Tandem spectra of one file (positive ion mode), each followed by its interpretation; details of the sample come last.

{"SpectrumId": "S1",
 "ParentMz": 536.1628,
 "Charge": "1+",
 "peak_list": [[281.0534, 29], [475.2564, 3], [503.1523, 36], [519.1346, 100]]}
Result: Likely siloxane background ion. A better scan would help confirm this. Confidence 0.93. Eluted at 1031 s.

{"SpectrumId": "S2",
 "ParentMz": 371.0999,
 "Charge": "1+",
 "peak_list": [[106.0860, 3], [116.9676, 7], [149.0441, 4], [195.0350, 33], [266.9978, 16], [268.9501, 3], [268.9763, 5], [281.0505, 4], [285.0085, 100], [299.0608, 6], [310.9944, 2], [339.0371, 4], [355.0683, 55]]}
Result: Likely siloxane background ion. Confidence 0.95. Eluted at 1059 s.

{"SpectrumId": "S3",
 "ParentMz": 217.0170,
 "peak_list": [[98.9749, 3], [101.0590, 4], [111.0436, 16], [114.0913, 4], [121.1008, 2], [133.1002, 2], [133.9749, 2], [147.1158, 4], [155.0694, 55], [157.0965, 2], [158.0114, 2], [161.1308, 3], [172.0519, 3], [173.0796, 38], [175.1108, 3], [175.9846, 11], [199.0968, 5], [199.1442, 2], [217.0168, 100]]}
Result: No annotation. Eluted at 1006 s.

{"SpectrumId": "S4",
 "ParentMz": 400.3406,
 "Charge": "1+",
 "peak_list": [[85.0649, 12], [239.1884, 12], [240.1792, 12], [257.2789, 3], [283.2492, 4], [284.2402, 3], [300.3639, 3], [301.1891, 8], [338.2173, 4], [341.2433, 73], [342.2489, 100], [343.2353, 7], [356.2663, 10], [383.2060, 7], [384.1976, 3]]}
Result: Tentative composition C23H46NO4+. Much of the strong signal is not assigned to this ion. Eluted at 1030 s.

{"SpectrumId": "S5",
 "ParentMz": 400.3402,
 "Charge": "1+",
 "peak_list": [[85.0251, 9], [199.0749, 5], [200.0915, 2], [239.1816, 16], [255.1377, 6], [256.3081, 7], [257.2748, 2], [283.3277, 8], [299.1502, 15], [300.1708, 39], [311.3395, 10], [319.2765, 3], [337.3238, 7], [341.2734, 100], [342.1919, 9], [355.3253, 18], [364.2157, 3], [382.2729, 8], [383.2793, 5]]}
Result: Composition C23H46NO4+; not identified further. Much of the strong signal is not assigned to this ion. Eluted at 1082 s.

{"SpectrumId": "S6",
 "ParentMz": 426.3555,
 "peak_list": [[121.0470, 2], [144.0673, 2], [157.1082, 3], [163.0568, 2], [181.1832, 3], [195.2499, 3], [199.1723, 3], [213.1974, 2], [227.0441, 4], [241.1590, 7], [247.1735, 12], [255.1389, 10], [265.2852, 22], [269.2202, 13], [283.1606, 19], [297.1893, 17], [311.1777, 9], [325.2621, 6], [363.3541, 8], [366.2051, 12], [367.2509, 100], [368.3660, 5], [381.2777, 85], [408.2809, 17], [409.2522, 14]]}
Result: Tentative composition C25H48NO4+. A better scan would help confirm this. Much of the strong signal is not assigned to this ion. Eluted at 1022 s.

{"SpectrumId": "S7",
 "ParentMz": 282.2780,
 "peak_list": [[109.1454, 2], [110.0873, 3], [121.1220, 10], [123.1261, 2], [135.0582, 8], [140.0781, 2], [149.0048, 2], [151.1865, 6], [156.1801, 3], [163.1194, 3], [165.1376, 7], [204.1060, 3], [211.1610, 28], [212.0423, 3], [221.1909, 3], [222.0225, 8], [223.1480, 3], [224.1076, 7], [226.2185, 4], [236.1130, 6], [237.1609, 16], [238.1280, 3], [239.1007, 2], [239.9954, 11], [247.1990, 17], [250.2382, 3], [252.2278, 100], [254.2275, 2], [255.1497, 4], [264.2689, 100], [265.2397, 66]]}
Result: Composition C18H36NO+; not identified further. Much of the strong signal is not assigned to this ion. Eluted at 1025 s.

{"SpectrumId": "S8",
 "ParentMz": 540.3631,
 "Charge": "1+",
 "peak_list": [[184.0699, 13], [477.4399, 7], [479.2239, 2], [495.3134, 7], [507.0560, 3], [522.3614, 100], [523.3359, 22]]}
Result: Composition C26H55NO8P+; not identified further. A better scan would help confirm this. Much of the strong signal is not assigned to this ion. Eluted at 1032 s.

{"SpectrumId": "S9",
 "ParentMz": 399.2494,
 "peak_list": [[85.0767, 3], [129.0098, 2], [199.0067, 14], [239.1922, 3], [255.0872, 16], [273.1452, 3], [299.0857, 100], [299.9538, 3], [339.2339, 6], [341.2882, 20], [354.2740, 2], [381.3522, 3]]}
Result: Composition C18H40O7P+; not identified further. A better scan would help confirm this. Much of the strong signal is not assigned to this ion. Eluted at 1016 s.

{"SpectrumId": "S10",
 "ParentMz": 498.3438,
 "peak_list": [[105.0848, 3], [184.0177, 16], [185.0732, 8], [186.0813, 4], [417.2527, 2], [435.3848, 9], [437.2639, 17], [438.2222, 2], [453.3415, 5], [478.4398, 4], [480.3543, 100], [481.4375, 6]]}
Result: Tentative composition C24H51NO7P+. The selected precursor is its M+2 isotope peak. Eluted at 1013 s.

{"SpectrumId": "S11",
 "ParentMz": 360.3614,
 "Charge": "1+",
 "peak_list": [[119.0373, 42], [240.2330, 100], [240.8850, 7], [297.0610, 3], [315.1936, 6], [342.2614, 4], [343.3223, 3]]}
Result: Composition C25H46N+; not identified further. A better scan would help confirm this. Much of the strong signal is not assigned to this ion. Eluted at 1076 s.

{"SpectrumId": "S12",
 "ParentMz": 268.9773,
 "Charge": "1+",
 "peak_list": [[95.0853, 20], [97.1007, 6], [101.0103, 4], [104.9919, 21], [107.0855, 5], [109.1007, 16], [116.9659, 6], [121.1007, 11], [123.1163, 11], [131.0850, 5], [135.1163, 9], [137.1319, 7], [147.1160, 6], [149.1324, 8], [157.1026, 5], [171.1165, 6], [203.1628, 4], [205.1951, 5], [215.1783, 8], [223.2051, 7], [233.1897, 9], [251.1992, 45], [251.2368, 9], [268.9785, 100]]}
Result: Unknown. Eluted at 1071 s.

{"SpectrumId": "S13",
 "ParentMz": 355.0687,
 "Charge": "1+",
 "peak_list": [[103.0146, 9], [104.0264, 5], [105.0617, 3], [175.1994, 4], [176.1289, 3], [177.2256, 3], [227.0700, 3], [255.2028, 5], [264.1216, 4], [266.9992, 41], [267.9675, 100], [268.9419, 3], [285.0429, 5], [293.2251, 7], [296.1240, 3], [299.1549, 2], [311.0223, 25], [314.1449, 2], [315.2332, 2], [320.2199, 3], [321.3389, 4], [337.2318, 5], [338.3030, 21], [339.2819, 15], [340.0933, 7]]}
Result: Likely siloxane background ion. A better scan would help confirm this. Confidence 0.93. Eluted at 1071 s.

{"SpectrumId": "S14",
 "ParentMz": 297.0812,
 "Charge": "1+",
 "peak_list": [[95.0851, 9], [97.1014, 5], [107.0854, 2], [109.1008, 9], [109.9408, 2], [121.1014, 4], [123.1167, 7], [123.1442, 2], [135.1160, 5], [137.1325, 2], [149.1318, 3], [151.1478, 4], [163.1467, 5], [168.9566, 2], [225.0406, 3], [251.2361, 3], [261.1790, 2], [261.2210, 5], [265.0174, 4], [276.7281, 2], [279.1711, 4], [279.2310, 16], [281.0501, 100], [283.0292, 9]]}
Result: Likely siloxane background ion. Confidence 0.95. Eluted at 1057 s.

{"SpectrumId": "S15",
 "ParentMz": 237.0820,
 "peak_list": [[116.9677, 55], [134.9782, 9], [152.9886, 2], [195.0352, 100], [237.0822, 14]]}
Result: Reads as calcium adduct ion (CaC8H21O3S+). Confidence 0.93. Eluted at 1009 s.

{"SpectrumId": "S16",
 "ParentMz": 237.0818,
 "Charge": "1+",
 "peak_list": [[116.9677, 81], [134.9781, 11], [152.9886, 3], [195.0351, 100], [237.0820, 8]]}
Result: Reads as calcium adduct ion (CaC8H21O3S+). Confidence 0.93. Eluted at 1079 s.

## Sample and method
Sample origin: Mus musculus
Acquired on: LTQ Orbitrap Velos Pro
Method: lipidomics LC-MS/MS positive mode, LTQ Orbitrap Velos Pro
Material: lung
Time: 2 days
Study: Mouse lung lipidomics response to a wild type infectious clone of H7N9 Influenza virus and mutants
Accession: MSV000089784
